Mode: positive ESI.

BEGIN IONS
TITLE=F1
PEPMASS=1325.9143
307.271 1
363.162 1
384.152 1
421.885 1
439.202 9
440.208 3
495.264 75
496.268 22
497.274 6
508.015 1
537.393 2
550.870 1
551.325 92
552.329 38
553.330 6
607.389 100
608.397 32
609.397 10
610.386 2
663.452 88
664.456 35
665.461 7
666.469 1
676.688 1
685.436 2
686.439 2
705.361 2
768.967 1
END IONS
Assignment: Ion formula probably C84H127O8P2+. Another ion of the same compound would help confirm this. Some main peaks are unassigned, so the spectrum may be mixed. Retention time: 7.2 min.

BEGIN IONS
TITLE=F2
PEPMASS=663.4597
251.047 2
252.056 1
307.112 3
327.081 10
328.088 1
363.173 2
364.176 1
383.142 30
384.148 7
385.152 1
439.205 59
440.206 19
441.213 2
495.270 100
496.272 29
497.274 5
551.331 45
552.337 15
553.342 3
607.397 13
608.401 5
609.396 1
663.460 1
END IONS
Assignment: [M+H]+ of C42H63O4P; best candidate, uncertain: Tris(2,4-di-tert-butylphenyl)phosphate, CC(C)(C)c1ccc(OP(=O)(Oc2ccc(C(C)(C)C)cc2C(C)(C)C)Oc2ccc(C(C)(C)C)cc2C(C)(C)C)c(C(C)(C)C)c1. A better scan would help confirm this. Retention time: 7.2 min.
Annotated peaks: 383.142 C22H24O4P+; 439.205 C26H32O4P+; 495.270 C30H40O4P+; 551.331 C34H48O4P+; 607.397 C38H56O4P+; 663.460 precursor
Chance of each structure for C42H63O4P [M+H]+: Tris(2,4-di-tert-butylphenyl)phosphate, CC(C)(C)c1ccc(OP(=O)(Oc2ccc(C(C)(C)C)cc2C(C)(C)C)Oc2ccc(C(C)(C)C)cc2C(C)(C)C)c(C(C)(C)C)c1, p=0.53; none of these, p=0.47

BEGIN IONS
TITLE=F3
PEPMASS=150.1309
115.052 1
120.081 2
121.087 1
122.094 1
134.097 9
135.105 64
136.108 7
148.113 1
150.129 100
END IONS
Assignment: Ion formula probably C10H16N+. Retention time: 7.5 min.
Annotated peaks: 134.097 C9H12N+; 150.129 precursor

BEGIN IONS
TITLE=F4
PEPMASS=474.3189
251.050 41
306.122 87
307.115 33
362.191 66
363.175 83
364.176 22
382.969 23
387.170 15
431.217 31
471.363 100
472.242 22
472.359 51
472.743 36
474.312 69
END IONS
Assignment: Ion formula probably C28H45NO3P+. A better scan would help confirm this. Some main peaks are unassigned, so the spectrum may be mixed. Retention time: 4.4 min.

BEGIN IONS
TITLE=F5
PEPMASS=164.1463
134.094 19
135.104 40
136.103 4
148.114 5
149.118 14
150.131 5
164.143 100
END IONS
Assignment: Ion C11H18N+, likely [M+H]+ of C11H17N; structure open. Retention time: 6.0 min.

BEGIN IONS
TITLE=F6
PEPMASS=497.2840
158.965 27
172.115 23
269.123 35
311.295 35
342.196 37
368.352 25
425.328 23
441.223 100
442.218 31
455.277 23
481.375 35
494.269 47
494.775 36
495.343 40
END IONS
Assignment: The ion is C28H43NaO4P+. Another ion of the same compound would help confirm this. Retention time: 4.4 min.

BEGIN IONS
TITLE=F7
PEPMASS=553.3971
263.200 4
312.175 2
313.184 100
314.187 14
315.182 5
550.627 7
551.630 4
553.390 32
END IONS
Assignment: Ion formula probably C30H58NaO5S+. A better scan would help confirm this. Retention time: 5.7 min.
Chance of each structure for C30H58O5S [M+Na]+: Didodecyl 3,3'-sulphinylbispropionate, CCCCCCCCCCCCOC(=O)CC[S+]([O-])CCC(=O)OCCCCCCCCCCCC, p=0.20; none of these, p=0.80

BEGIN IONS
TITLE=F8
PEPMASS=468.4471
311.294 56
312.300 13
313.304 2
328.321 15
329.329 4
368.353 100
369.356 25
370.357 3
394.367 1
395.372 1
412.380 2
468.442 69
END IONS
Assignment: Ion formula probably C29H58NO3+. A better scan would help confirm this. Retention time: 3.6 min.
Annotated peaks: 311.294 C20H39O2+; 328.321 C20H42NO2+; 368.353 C23H46NO2+; 468.442 precursor
Chance of each structure for C29H57NO3 [M+H]+: CCCCCCCCCCCCCCCCCC(=O)OCCN1C(C)(C)CC(O)CC1(C)C, p=0.47; none of these, p=0.53

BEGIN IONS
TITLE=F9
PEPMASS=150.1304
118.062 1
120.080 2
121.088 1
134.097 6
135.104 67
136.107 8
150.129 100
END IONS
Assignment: Ion formula probably C10H16N+. Retention time: 5.6 min.
Annotated peaks: 134.097 C9H12N+; 150.129 precursor

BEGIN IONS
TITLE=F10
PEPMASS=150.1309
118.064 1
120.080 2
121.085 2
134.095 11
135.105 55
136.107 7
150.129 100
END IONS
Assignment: Ion formula probably C10H16N+. Retention time: 4.9 min.
Annotated peaks: 134.095 C9H12N+; 150.129 precursor

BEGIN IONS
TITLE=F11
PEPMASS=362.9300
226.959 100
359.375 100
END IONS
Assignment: Reads as inorganic or metal-containing ion. A better scan would help confirm this. Retention time: 5.7 min.

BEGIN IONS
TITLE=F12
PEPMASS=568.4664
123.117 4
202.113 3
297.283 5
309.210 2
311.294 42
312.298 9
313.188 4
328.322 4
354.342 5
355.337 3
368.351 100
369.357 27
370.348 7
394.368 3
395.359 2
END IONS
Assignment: Ion C33H62NO6+, likely [M+H]+ of C33H61NO6; structure open. Retention time: 3.7 min.
Annotated peaks: 123.117 C9H15+; 311.294 C20H39O2+; 368.351 C23H46NO2+
Chance of each structure for C33H61NO6 [M+H]+: CCCCCCCCCCCCCCCCCC(=O)OCCN1C(C)(C)CC(OC(=O)CCC(=O)O)CC1(C)C (in silico), p=0.22; none of these, p=0.78

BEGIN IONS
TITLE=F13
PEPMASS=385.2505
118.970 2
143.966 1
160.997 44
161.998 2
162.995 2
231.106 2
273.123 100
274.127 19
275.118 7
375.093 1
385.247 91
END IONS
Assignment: Ion C19H37N4S2+, likely [M+H]+ of C19H36N4S2; structure open. Retention time: 5.2 min.
Annotated peaks: 273.123 C11H21N4S2+; 385.247 precursor
Chance of each structure for C19H36N4S2 [M+H]+: 6-(dioctylamino)-1H-1,3,5-triazine-2,4-dithione, CCCCCCCCN(CCCCCCCC)c1nc(=S)[nH]c(=S)[nH]1, p=0.10; 6-[bis(2-ethylhexyl)amino]-1H-1,3,5-triazine-2,4-dithione, CCCCC(CC)CN(CC(CC)CCCC)c1nc(=S)[nH]c(=S)[nH]1, p=0.06; none of these, p=0.84

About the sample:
Source given for the study: Multiple
Instrument: micrOTOF-Q II
Study design: Soil bacterial isolates were grown in media with high or low phosphate, with or without Arabidopsis root exudate, to see how phosphate and exudate change their metabolites. Each isolate from box one of the library was extracted with ethyl acetate.
Preparation in this study: Ethyl acetate extracts of isolate cultures; LC-MS on micrOTOF-Q II.
Medium: high phosphate medium with root exudate
Strain: isolate 217
Treatment: root exudate added
Extract: ethyl acetate
MassIVE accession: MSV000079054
